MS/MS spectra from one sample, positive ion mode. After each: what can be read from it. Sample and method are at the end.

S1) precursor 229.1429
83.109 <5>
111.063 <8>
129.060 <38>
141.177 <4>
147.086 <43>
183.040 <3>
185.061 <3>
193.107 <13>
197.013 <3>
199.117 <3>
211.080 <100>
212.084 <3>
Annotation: Ion formula probably C12H21O4+. A better scan would help confirm this. Some main peaks are unassigned, so the spectrum may be mixed. Retention 8.1 min.

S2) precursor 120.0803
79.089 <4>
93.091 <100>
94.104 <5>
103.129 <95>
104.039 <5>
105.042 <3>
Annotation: Ion formula probably C8H10N+. A better scan would help confirm this. Some main peaks are unassigned, so the spectrum may be mixed. Retention 8.0 min.

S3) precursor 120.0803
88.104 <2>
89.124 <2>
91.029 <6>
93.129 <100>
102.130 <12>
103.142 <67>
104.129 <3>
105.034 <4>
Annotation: Ion formula probably C8H10N+. A better scan would help confirm this. Some main peaks are unassigned, so the spectrum may be mixed. Retention 8.1 min.

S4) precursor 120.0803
74.109 <4>
93.071 <100> C7H9+ loss of HCN
104.141 <6>
Annotation: Composition C8H10N+; not identified further. A better scan would help confirm this. (p = 0.93). Retention 7.9 min.

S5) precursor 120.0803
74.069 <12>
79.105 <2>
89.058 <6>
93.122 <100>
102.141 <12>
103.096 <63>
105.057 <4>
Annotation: Ion formula probably C8H10N+. A better scan would help confirm this. Some main peaks are unassigned, so the spectrum may be mixed. Retention 7.8 min.

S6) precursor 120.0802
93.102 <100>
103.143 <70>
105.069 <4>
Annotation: Ion formula probably C8H10N+. A better scan would help confirm this. Some main peaks are unassigned, so the spectrum may be mixed. Retention 7.9 min.

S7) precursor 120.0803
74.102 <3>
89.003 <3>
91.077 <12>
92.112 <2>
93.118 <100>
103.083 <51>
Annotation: Ion formula probably C8H10N+. A better scan would help confirm this. Some main peaks are unassigned, so the spectrum may be mixed. Retention 8.1 min.

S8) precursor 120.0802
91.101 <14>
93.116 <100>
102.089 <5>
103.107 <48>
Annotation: Ion formula probably C8H10N+. A better scan would help confirm this. Some main peaks are unassigned, so the spectrum may be mixed. Retention 7.9 min.

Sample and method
Source: Homo sapiens
Mass spectrometer: LTQ Orbitrap Velos (Thermo Scientific)
Preparation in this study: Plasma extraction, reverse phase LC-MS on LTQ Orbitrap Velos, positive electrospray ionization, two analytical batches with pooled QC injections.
Material: maternal plasma
Dataset: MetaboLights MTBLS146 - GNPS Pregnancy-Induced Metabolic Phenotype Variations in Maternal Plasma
Keywords: Homo sapiens
